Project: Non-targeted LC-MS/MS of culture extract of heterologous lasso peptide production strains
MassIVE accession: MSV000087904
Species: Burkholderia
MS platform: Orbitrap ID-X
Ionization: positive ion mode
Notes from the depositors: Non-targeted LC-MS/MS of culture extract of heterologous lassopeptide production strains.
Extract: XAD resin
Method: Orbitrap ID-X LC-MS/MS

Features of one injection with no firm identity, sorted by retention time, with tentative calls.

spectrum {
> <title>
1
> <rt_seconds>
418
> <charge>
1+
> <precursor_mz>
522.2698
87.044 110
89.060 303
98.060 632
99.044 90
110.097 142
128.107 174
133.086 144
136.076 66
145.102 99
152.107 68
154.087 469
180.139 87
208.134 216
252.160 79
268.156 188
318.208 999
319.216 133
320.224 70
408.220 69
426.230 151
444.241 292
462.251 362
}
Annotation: Likely formula C27H39NO9 ([M+H]+, ion C27H40NO9+).
Assigned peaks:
- m/z 87.044 C4H7O2+
- m/z 89.060 C4H9O2+
- m/z 98.060 C5H8NO+
- m/z 99.044 C5H7O2+
- m/z 110.097 C7H12N+
- m/z 128.107 C7H14NO+
- m/z 136.076 C8H10NO+
- m/z 145.102 C11H13+
- m/z 152.107 C9H14NO+
- m/z 154.087 C8H12NO2+
- m/z 180.139 C11H18NO+
- m/z 208.134 C12H18NO2+
- m/z 252.160 C14H22NO3+
- m/z 462.251 C25H36NO7+ (C2H4O2 lost)

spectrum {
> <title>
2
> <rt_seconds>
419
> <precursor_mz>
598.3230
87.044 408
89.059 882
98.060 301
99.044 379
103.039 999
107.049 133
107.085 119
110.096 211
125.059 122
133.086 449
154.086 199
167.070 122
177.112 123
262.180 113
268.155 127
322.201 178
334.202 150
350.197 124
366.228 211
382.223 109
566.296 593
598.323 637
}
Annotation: Tentative composition C30H48NO11+.
Assigned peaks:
- m/z 87.044 C4H7O2+
- m/z 89.059 C4H9O2+
- m/z 98.060 C5H8NO+
- m/z 99.044 C5H7O2+
- m/z 103.039 C4H7O3+
- m/z 107.049 C7H7O+
- m/z 107.085 C8H11+
- m/z 110.096 C7H12N+
- m/z 125.059 C7H9O2+
- m/z 154.086 C8H12NO2+
- m/z 167.070 C9H11O3+
- m/z 177.112 C8H17O4+
- m/z 262.180 C16H24NO2+
- m/z 268.155 C14H22NO4+
- m/z 322.201 C18H28NO4+
- m/z 334.202 C19H28NO4+
- m/z 350.197 C19H28NO5+
- m/z 366.228 C20H32NO5+
- m/z 382.223 C20H32NO6+
- m/z 566.296 C29H44NO10+ (CH4O lost)
- m/z 598.323 precursor

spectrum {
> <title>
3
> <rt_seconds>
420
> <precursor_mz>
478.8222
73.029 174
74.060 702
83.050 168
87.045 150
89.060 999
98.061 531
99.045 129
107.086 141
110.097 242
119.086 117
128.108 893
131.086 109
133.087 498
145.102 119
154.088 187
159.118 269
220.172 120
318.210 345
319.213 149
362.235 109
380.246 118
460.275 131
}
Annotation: Small ions: 119.086 C9H11+, 107.086 C8H11+, 99.045 C5H7O2+, 98.061 C5H8NO+, 89.060 C4H9O2+, 87.045 C4H7O2+, 83.050 C5H7O+, 74.060 C3H8NO+, 73.029 C3H5O2+. Commonly read as 89.060 (polyethylene glycol unit), though other structures fit. No formula scored well. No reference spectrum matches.

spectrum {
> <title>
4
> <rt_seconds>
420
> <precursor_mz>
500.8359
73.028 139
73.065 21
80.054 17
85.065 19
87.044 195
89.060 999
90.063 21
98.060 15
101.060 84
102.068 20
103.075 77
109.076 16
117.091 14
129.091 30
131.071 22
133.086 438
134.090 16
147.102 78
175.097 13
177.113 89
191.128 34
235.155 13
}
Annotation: Small ions: 147.102 C7H15O3+, 103.075 C5H11O2+, 101.060 C5H9O2+, 89.060 C4H9O2+, 87.044 C4H7O2+, 73.028 C3H5O2+. Commonly read as 89.060 (polyethylene glycol unit), though other structures fit. No formula scored well. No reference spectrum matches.

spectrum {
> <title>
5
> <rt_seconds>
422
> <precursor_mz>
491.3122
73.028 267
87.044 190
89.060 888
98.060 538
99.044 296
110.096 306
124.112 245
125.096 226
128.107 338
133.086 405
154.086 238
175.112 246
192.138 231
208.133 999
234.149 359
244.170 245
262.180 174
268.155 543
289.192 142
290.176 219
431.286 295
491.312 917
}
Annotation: Tentatively CC(=O)OC(C)C=CC(=O)NC1CC(C)C(CC=C(C)C=CC2CC3(CO3)CC(CN)O2)OC1C or a related isomer (C27H42N2O6, [M+H]+).
Assigned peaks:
- m/z 73.028 C3H5O2+
- m/z 87.044 C4H7O2+
- m/z 98.060 C5H8NO+
- m/z 99.044 C5H7O2+
- m/z 110.096 C7H12N+
- m/z 124.112 C8H14N+
- m/z 125.096 C8H13O+
- m/z 128.107 C7H14NO+
- m/z 154.086 C8H12NO2+
- m/z 175.112 C12H15O+
- m/z 192.138 C12H18NO+
- m/z 208.133 C12H18NO2+
- m/z 234.149 C14H20NO2+
- m/z 244.170 C16H22NO+
- m/z 262.180 C16H24NO2+
- m/z 268.155 C14H22NO4+
- m/z 289.192 C17H25N2O2+
- m/z 290.176 C17H24NO3+
- m/z 491.312 precursor
Chance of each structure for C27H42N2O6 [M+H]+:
- CC(=O)OC(C)C=CC(=O)NC1CC(C)C(CC=C(C)C=CC2CC3(CO3)CC(CN)O2)OC1C 10%
- something else 90%

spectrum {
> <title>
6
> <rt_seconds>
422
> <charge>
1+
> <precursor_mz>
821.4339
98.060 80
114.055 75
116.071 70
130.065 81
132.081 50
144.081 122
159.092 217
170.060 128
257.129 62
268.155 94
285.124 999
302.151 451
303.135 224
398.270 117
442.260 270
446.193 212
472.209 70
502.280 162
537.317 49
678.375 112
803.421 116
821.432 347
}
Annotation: Neutral losses: H2O to 803.421. Small ions: 159.092 C10H11N2+, 144.081 C10H10N+, 130.065 C9H8N+, 116.071 C5H10NO2+, 114.055 C5H8NO2+, 98.060 C5H8NO+. Commonly read as 159.092 (tryptophan immonium), though other structures fit. No formula scored well. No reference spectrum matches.

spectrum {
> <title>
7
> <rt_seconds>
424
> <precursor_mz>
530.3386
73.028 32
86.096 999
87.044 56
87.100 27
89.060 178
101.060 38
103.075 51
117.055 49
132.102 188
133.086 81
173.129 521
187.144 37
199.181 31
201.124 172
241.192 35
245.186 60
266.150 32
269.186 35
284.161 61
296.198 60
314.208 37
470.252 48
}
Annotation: Small ions: 173.129 C8H17N2O2+, 132.102 C6H14NO2+, 103.075 C5H11O2+, 89.060 C4H9O2+, 87.044 C4H7O2+, 86.096 C5H12N+. Commonly read as 89.060 (polyethylene glycol unit), 86.096 (leucine or isoleucine immonium), though other structures fit. Tentative formulas, best first: C33H44N3O3+, score 0.23. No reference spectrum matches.

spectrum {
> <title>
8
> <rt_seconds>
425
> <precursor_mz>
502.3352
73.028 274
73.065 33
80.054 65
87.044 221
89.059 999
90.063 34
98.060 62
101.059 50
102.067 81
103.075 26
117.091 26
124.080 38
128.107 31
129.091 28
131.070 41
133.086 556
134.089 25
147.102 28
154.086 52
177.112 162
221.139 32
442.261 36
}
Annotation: Small ions: 154.086 C8H12NO2+, 98.060 C5H8NO+, 89.059 C4H9O2+, 87.044 C4H7O2+, 73.028 C3H5O2+. Commonly read as 89.059 (polyethylene glycol unit), though other structures fit. Tentative formulas, best first: C24H49NNaO8+, score 0.15. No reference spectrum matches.

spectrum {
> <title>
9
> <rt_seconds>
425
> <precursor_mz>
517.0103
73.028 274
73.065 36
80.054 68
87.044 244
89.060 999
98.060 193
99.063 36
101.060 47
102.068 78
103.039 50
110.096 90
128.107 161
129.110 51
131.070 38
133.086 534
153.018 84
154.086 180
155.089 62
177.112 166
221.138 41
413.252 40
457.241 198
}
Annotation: Small ions: 154.086 C8H12NO2+, 128.107 C7H14NO+, 110.096 C7H12N+, 103.039 C4H7O3+, 98.060 C5H8NO+, 89.060 C4H9O2+, 87.044 C4H7O2+, 73.028 C3H5O2+. Commonly read as 89.060 (polyethylene glycol unit), though other structures fit. No formula scored well. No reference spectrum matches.

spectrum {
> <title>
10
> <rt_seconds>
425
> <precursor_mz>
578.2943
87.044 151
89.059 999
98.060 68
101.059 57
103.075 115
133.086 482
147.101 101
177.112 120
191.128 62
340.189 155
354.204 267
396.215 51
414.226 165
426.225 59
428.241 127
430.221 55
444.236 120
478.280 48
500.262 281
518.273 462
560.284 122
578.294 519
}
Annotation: Likely formula C28H45NO10 ([M+Na]+, ion C28H45NNaO10+). A better scan would help confirm this.
Assigned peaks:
- m/z 87.044 C4H7O2+
- m/z 89.059 C4H9O2+
- m/z 98.060 C5H8NO+
- m/z 101.059 C5H9O2+
- m/z 103.075 C5H11O2+
- m/z 147.101 C7H15O3+
- m/z 177.112 C8H17O4+
- m/z 191.128 C9H19O4+
- m/z 340.189 C19H27NNaO3+
- m/z 354.204 C20H29NNaO3+
- m/z 396.215 C22H31NNaO4+ (C6H14O6 lost)
- m/z 414.226 C22H33NNaO5+ (C6H12O5 lost)
- m/z 426.225 C23H33NNaO5+ (C5H12O5 lost)
- m/z 428.241 C23H35NNaO5+ (C5H10O5 lost)
- m/z 430.221 C22H33NNaO6+ (C6H12O4 lost)
- m/z 478.280 C26H40NO7+ (C2H5NaO3 lost)
- m/z 500.262 C26H39NNaO7+ (C2H6O3 lost)
- m/z 518.273 C26H41NNaO8+ (C2H4O2 lost)
- m/z 560.284 C28H43NNaO9+ (H2O lost)
- m/z 578.294 precursor

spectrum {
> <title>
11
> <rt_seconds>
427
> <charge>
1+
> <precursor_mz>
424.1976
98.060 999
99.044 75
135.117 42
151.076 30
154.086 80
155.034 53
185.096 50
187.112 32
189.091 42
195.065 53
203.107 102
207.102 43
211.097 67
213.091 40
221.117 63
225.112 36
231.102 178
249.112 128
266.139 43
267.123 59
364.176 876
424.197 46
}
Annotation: Tentative composition C21H30NO8+.
Assigned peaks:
- m/z 98.060 C5H8NO+
- m/z 99.044 C5H7O2+
- m/z 135.117 C10H15+
- m/z 154.086 C8H12NO2+
- m/z 155.034 C7H7O4+
- m/z 185.096 C13H13O+
- m/z 189.091 C12H13O2+
- m/z 195.065 C10H11O4+
- m/z 203.107 C13H15O2+
- m/z 207.102 C12H15O3+
- m/z 211.097 C11H15O4+
- m/z 221.117 C13H17O3+
- m/z 231.102 C14H15O3+ (C7H15NO5 lost)
- m/z 249.112 C14H17O4+ (C7H13NO4 lost)
- m/z 266.139 C14H20NO4+ (C7H10O4 lost)
- m/z 267.123 C14H19O5+ (C7H11NO3 lost)
- m/z 364.176 C19H26NO6+ (C2H4O2 lost)
- m/z 424.197 precursor

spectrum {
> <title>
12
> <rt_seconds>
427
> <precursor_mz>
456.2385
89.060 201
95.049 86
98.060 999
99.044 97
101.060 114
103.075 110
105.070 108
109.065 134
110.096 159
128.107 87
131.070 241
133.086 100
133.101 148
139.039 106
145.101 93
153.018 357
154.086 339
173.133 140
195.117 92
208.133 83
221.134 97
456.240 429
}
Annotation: Tentative composition C26H34NO6+.
Assigned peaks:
- m/z 95.049 C6H7O+
- m/z 98.060 C5H8NO+
- m/z 99.044 C5H7O2+
- m/z 101.060 C5H9O2+
- m/z 103.075 C5H11O2+
- m/z 105.070 C8H9+
- m/z 109.065 C7H9O+
- m/z 110.096 C7H12N+
- m/z 128.107 C7H14NO+
- m/z 131.070 C6H11O3+
- m/z 139.039 C7H7O3+
- m/z 145.101 C11H13+
- m/z 153.018 C7H5O4+
- m/z 154.086 C8H12NO2+
- m/z 173.133 C13H17+
- m/z 195.117 C15H15+
- m/z 208.133 C12H18NO2+
- m/z 221.134 C17H17+
- m/z 456.240 precursor

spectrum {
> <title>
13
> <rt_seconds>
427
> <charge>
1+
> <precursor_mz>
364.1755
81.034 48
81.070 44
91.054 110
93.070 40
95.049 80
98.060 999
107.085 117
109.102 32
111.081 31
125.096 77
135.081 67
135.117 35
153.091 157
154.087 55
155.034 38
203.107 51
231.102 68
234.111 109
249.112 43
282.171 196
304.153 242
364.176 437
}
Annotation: Tentative composition C19H26NO6+.
Assigned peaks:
- m/z 81.034 C5H5O+
- m/z 81.070 C6H9+
- m/z 91.054 C7H7+
- m/z 93.070 C7H9+
- m/z 95.049 C6H7O+
- m/z 98.060 C5H8NO+
- m/z 107.085 C8H11+
- m/z 125.096 C8H13O+
- m/z 135.081 C9H11O+
- m/z 153.091 C9H13O2+
- m/z 154.087 C8H12NO2+
- m/z 203.107 C13H15O2+ (C6H11NO4 lost)
- m/z 231.102 C14H15O3+ (C5H11NO3 lost)
- m/z 249.112 C14H17O4+ (C5H9NO2 lost)
- m/z 282.171 C15H24NO4+ (C4H2O2 lost)
- m/z 364.176 precursor

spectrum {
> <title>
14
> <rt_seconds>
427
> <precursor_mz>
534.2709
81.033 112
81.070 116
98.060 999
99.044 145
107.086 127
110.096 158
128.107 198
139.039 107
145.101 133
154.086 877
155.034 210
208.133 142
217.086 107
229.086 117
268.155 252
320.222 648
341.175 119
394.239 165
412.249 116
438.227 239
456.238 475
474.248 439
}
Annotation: Likely formula C28H39NO9 ([M+H]+, ion C28H40NO9+).
Assigned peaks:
- m/z 81.033 C5H5O+
- m/z 81.070 C6H9+
- m/z 98.060 C5H8NO+
- m/z 99.044 C5H7O2+
- m/z 107.086 C8H11+
- m/z 110.096 C7H12N+
- m/z 128.107 C7H14NO+
- m/z 139.039 C7H7O3+
- m/z 145.101 C11H13+
- m/z 154.086 C8H12NO2+
- m/z 155.034 C7H7O4+
- m/z 208.133 C12H18NO2+
- m/z 217.086 C13H13O3+
- m/z 229.086 C14H13O3+
- m/z 268.155 C14H22NO4+
- m/z 320.222 C19H30NO3+
- m/z 341.175 C21H25O4+ (C7H15NO5 lost)
- m/z 394.239 C25H32NO3+ (C3H8O6 lost)
- m/z 412.249 C25H34NO4+ (C3H6O5 lost)
- m/z 438.227 C26H32NO5+ (C2H8O4 lost)
- m/z 456.238 C26H34NO6+ (C2H6O3 lost)
- m/z 474.248 C26H36NO7+ (C2H4O2 lost)

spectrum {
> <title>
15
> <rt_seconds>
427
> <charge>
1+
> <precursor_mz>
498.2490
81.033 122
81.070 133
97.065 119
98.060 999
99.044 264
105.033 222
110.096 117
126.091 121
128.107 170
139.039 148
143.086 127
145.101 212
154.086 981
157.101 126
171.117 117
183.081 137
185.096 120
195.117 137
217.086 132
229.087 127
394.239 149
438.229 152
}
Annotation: Tentative composition C26H37NNaO7+. Another ion of the same compound would help confirm this.
Assigned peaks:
- m/z 81.033 C5H5O+
- m/z 81.070 C6H9+
- m/z 97.065 C6H9O+
- m/z 98.060 C5H8NO+
- m/z 99.044 C5H7O2+
- m/z 105.033 C7H5O+
- m/z 110.096 C7H12N+
- m/z 126.091 C7H12NO+
- m/z 128.107 C7H14NO+
- m/z 139.039 C7H7O3+
- m/z 143.086 C11H11+
- m/z 145.101 C11H13+
- m/z 154.086 C8H12NO2+
- m/z 157.101 C12H13+
- m/z 171.117 C13H15+
- m/z 183.081 C13H11O+
- m/z 185.096 C13H13O+
- m/z 195.117 C15H15+
- m/z 217.086 C13H13O3+
- m/z 229.087 C14H13O3+
- m/z 394.239 C25H32NO3+ (CH5NaO4 lost)
- m/z 438.229 C26H32NO5+ (H5NaO2 lost)

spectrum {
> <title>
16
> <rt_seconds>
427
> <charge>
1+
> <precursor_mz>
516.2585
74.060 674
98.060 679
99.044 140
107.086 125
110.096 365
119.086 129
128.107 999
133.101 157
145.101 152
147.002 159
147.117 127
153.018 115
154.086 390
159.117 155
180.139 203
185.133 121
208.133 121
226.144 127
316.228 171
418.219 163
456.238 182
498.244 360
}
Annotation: Tentative composition C28H38NO8+. Another ion of the same compound would help confirm this.
Assigned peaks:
- m/z 74.060 C3H8NO+
- m/z 98.060 C5H8NO+
- m/z 99.044 C5H7O2+
- m/z 107.086 C8H11+
- m/z 110.096 C7H12N+
- m/z 119.086 C9H11+
- m/z 128.107 C7H14NO+
- m/z 145.101 C11H13+
- m/z 147.117 C11H15+
- m/z 153.018 C7H5O4+
- m/z 154.086 C8H12NO2+
- m/z 159.117 C12H15+
- m/z 180.139 C11H18NO+
- m/z 185.133 C14H17+
- m/z 208.133 C12H18NO2+
- m/z 226.144 C12H20NO3+
- m/z 316.228 C20H30NO2+
- m/z 456.238 C26H34NO6+ (C2H4O2 lost)

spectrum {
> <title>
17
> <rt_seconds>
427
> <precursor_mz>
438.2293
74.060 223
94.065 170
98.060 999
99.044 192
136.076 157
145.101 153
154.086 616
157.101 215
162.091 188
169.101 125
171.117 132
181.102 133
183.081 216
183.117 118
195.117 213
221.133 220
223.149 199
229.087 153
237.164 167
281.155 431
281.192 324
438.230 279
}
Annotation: Tentative composition C26H32NO5+.
Assigned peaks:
- m/z 74.060 C3H8NO+
- m/z 94.065 C6H8N+
- m/z 98.060 C5H8NO+
- m/z 99.044 C5H7O2+
- m/z 136.076 C8H10NO+
- m/z 145.101 C11H13+
- m/z 154.086 C8H12NO2+
- m/z 157.101 C12H13+
- m/z 162.091 C10H12NO+
- m/z 169.101 C13H13+
- m/z 171.117 C13H15+
- m/z 181.102 C14H13+
- m/z 183.081 C13H11O+
- m/z 183.117 C14H15+
- m/z 195.117 C15H15+
- m/z 221.133 C17H17+
- m/z 223.149 C17H19+
- m/z 229.087 C14H13O3+
- m/z 237.164 C18H21+
- m/z 281.155 C19H21O2+ (C7H11NO3 lost)
- m/z 438.230 precursor

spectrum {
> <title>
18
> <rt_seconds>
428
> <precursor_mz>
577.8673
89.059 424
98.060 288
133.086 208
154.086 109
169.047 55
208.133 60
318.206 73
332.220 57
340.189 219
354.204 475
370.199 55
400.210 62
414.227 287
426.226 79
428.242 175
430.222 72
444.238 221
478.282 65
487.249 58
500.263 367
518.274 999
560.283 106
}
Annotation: Small ions: 89.059 C4H9O2+. Commonly read as 89.059 (polyethylene glycol unit), though other structures fit. No formula scored well. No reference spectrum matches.

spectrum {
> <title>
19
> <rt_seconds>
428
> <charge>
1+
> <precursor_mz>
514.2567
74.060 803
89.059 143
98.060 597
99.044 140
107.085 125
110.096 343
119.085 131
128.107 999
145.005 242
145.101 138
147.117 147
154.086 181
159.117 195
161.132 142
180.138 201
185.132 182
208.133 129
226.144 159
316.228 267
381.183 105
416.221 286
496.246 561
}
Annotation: Neutral losses: H2O to 496.246. Tentative formulas, best first: C25H41NO8P+, score 0.80; C27H36N3O7+, score 0.12. Under C25H41NO8P+: main product ions: 496.246 C25H39NO7P+, 416.221 C20H35NO6P+, 381.183 C20H30O5P+, 316.228 C20H30NO2+, 226.144 C12H20NO3+, 208.133 C12H18NO2+, 185.132 C14H17+, 180.138 C11H18NO+, 161.132 C12H17+, 159.117 C12H15+, 154.086 C8H12NO2+, 147.117 C11H15+, 145.101 C11H13+, 145.005 C5H6O3P+, 128.107 C7H14NO+, 119.085 C9H11+, 110.096 C7H12N+, 107.085 C8H11+, 99.044 C5H7O2+, 98.060 C5H8NO+, 89.059 C4H9O2+, 74.060 C3H8NO+. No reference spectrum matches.

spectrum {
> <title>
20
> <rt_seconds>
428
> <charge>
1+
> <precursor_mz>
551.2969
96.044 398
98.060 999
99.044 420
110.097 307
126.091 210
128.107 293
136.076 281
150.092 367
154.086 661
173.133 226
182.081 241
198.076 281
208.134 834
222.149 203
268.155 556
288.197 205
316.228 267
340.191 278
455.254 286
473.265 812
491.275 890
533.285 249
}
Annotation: Tentatively CC(=O)OC(C)C=CC(=O)NC1CC(C)C(CC=C(C)C=CC2OC(CC(=O)NO)CC3(CO3)C2O)OC1C or a related isomer (C28H42N2O9, [M+H]+).
Assigned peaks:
- m/z 96.044 C5H6NO+
- m/z 98.060 C5H8NO+
- m/z 99.044 C5H7O2+
- m/z 110.097 C7H12N+
- m/z 126.091 C7H12NO+
- m/z 128.107 C7H14NO+
- m/z 136.076 C8H10NO+
- m/z 150.092 C9H12NO+
- m/z 154.086 C8H12NO2+
- m/z 173.133 C13H17+
- m/z 182.081 C9H12NO3+
- m/z 198.076 C9H12NO4+
- m/z 208.134 C12H18NO2+
- m/z 222.149 C13H20NO2+
- m/z 268.155 C14H22NO4+
- m/z 288.197 C18H26NO2+
- m/z 316.228 C20H30NO2+
- m/z 340.191 C21H26NO3+
- m/z 455.254 C26H35N2O5+ (C2H8O4 lost)
- m/z 473.265 C26H37N2O6+ (C2H6O3 lost)
- m/z 491.275 C26H39N2O7+ (C2H4O2 lost)
- m/z 533.285 C28H41N2O8+ (H2O lost)
Chance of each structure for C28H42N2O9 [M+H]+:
- CC(=O)OC(C)C=CC(=O)NC1CC(C)C(CC=C(C)C=CC2OC(CC(=O)NO)CC3(CO3)C2O)OC1C 30%
- CC(=O)OC(C)C=CC(=O)NC1CC(C)C(CC=C(C)C=CC2OC(CC(=O)O)CC3(OC3N)C2O)OC1C (in silico) 5%
- something else 65%

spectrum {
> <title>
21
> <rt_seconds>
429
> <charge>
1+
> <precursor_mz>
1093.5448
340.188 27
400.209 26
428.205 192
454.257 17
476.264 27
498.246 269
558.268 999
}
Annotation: Ion formula C56H82N2NaO18+; adduct and structure open. Another ion of the same compound would help confirm this. Much of the strong signal is not assigned to this ion.

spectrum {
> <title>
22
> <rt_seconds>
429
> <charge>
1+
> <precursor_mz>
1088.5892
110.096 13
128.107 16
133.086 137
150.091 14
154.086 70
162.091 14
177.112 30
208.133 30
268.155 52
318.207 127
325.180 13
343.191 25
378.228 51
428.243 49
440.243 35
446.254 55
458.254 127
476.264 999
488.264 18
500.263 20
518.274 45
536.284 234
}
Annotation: Likely formula C28H41NO9 ([2M+NH4]+, ion C56H86N3O18+). Another ion of the same compound would help confirm this.
Assigned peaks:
- m/z 154.086 C8H12NO2+
- m/z 268.155 C14H22NO4+
- m/z 318.207 C19H28NO3+
- m/z 378.228 C21H32NO5+
- m/z 428.243 C25H34NO5+
- m/z 446.254 C25H36NO6+
- m/z 458.254 C26H36NO6+
- m/z 476.264 C26H38NO7+
- m/z 518.274 C28H40NO8+
